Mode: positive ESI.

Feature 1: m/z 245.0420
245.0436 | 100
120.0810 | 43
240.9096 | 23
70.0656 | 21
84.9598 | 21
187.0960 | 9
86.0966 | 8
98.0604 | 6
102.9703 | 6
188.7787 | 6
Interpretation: Low-mass fragments fit 98.0604 C5H8NO+, 70.0656 C4H8N+. No formula scored well. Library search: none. It comes off at 2.2 min.

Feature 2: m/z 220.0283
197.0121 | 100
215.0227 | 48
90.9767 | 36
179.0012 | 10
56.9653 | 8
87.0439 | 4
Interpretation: Likely metal adduct ion. Confidence 0.87. It comes off at 2.2 min.

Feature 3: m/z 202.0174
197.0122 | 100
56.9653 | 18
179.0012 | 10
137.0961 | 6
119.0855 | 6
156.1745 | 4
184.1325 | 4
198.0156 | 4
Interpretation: Reads as calcium adduct ion (CaC9H8NO2+). Confidence 0.55. It comes off at 2.2 min.

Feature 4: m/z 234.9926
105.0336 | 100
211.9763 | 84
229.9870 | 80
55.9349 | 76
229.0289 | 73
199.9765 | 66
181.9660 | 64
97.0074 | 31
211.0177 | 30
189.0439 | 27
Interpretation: Likely inorganic or metal-containing ion. Confidence 0.80. It comes off at 2.2 min.

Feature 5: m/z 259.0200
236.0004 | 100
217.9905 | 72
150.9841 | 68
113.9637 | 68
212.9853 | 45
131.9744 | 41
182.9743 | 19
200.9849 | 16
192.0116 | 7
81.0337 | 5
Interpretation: Likely inorganic or metal-containing ion. Confidence 0.65. It comes off at 2.3 min.

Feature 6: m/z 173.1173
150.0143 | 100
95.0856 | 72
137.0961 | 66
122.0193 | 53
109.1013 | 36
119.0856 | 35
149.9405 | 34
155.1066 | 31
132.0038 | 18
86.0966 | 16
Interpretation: Precursor loses H2O to 155.1066, 2 H2O to 137.0961, 3 H2O to 119.0856, CH2O2 + H2O to 109.1013. Low-mass fragments fit 109.1013 C8H13+, 95.0856 C7H11+. No formula scored well. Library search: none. It comes off at 2.3 min.

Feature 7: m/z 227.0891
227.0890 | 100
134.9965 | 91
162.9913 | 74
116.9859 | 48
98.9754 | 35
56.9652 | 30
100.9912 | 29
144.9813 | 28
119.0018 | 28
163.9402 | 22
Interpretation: The ion is C9H16NaO5+. This ion alone may not settle the call. Some main peaks are unassigned, so the spectrum may be mixed. It comes off at 2.3 min.

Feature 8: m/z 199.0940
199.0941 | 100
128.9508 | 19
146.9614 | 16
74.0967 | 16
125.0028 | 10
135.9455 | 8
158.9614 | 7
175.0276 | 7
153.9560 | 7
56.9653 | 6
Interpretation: The ion is C8H16NaO4+. This ion alone may not settle the call. It comes off at 2.3 min.

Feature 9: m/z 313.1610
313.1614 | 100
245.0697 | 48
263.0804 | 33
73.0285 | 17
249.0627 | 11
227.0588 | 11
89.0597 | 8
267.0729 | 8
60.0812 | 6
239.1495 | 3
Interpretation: Low-mass fragments fit 89.0597 C4H9O2+, 73.0285 C3H5O2+, 60.0812 C3H10N+. No formula scored well. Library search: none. It comes off at 2.3 min.

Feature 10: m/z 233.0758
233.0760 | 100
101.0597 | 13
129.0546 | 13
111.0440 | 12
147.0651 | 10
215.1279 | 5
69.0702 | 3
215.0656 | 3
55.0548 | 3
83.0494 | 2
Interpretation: Precursor loses H2O to 215.0656. Formula candidates: C8H13N2O6+ (91% of fragment height). If right, neutral C8H12N2O6, [M+H]+. Assuming C8H13N2O6+: fragment formulas: 215.0656 C8H11N2O5+, 147.0651 C6H11O4+, 129.0546 C6H9O3+, 111.0440 C6H7O2+, 101.0597 C5H9O2+, 83.0494 C5H7O+, 69.0702 C5H9+, 55.0548 C4H7+. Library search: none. It comes off at 2.4 min.

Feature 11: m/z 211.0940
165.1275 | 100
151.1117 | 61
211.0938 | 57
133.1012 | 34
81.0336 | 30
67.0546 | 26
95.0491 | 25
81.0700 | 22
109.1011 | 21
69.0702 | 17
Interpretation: Low-mass fragments fit 109.1011 C8H13+, 81.0700 C6H9+, 69.0702 C5H9+, 67.0546 C5H7+. No formula scored well. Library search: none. It comes off at 2.4 min.

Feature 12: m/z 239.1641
89.0598 | 100
221.1538 | 78 = C14H21O2+
177.1273 | 50 = C12H17O+
239.1653 | 50 = precursor
193.1588 | 48 = C13H21O+
133.0860 | 35
99.0805 | 31 = C6H11O+
71.0858 | 26 = C5H11+
119.0856 | 25 = C9H11+
137.0962 | 23 = C9H13O+
Interpretation: The ion is C14H23O3+. This scan alone may not settle the call. Confidence 0.98. It comes off at 2.5 min.

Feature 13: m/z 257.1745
101.0598 | 100 = C5H9O2+
111.0441 | 82 = C6H7O2+
239.1646 | 63 = C14H23O3+
221.1538 | 59 = C14H21O2+
129.0547 | 59 = C6H9O3+
113.0961 | 49 = C7H13O+
85.1013 | 46 = C6H13+
74.0967 | 37
193.1587 | 33 = C13H21O+
147.0653 | 31 = C6H11O4+
Interpretation: Likely formula C14H24O4 ([M+H]+, ion C14H25O4+). Confidence 0.88. It comes off at 2.5 min.
Structure candidates for C14H24O4 [M+H]+, most likely first: CCCCCCC(=O)CC(=O)CCCCC(=O)O (in silico) (0.13); none of these (0.87)

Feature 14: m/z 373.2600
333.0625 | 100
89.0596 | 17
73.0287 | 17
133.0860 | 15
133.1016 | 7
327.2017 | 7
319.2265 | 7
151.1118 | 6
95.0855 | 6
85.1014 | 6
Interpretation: Low-mass fragments fit 133.1016 C10H13+, 133.0860 C6H13O3+, 95.0855 C7H11+, 89.0596 C4H9O2+, 85.1014 C6H13+, 73.0287 C3H5O2+. No formula scored well. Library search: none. It comes off at 2.6 min.

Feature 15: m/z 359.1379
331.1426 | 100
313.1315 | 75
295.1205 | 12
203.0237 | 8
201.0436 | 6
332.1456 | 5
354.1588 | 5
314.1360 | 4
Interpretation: Precursor loses CO to 331.1426, CH2O2 to 313.1315. Formula candidates: C14H23N4O5S+ (82% of fragment height). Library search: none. It comes off at 2.8 min.

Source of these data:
Source given for the study: environmental samples
Mass spectrometer: Q Exactive
Preparation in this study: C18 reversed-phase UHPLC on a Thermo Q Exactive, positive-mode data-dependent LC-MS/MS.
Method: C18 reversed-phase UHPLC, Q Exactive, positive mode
Dataset: EMP 500 Metabolomics
Repository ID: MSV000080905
